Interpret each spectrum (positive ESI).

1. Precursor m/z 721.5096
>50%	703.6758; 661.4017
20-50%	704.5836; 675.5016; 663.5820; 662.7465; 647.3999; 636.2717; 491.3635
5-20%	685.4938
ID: Losses from the precursor: 2 H2O to 685.4938, CH2O2 to 675.5016. Eluted at 23.6 min.

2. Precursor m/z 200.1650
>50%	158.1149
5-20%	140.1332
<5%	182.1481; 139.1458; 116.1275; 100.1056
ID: Tentative composition C11H22NO2+. Much of the strong signal is not assigned to this ion. Eluted at 27.0 min.

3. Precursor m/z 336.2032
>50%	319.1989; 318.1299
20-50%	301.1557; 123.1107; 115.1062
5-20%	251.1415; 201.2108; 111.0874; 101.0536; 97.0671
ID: Tentative composition C15H30NO7+. This ion alone may not settle the call. Eluted at 0.9 min.

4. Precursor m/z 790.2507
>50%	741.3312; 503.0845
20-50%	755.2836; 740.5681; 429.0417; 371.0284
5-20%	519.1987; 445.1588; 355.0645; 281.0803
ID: Reads as siloxane background ion. A better scan would help confirm this. (p = 0.93). Eluted at 17.0 min.

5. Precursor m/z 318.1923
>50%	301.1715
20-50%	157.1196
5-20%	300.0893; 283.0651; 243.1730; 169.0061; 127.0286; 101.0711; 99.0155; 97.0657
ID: Tentative composition C15H28NO6+. A better scan would help confirm this. Much of the strong signal is not assigned to this ion. Eluted at 8.5 min.

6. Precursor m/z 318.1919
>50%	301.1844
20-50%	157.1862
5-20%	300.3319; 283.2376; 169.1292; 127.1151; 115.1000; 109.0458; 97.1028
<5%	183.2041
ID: Composition C15H28NO6+; not identified further. A better scan would help confirm this. Much of the strong signal is not assigned to this ion. Eluted at 9.1 min.

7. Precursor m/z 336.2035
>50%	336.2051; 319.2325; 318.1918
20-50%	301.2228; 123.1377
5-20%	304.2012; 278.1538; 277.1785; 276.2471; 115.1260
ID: Losses from the precursor: H2O to 318.1918. Eluted at 4.1 min.

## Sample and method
Instrument: LTQ Velos ETD
Method: lipidomics LC-MS/MS positive mode
Run type: blank
Dataset: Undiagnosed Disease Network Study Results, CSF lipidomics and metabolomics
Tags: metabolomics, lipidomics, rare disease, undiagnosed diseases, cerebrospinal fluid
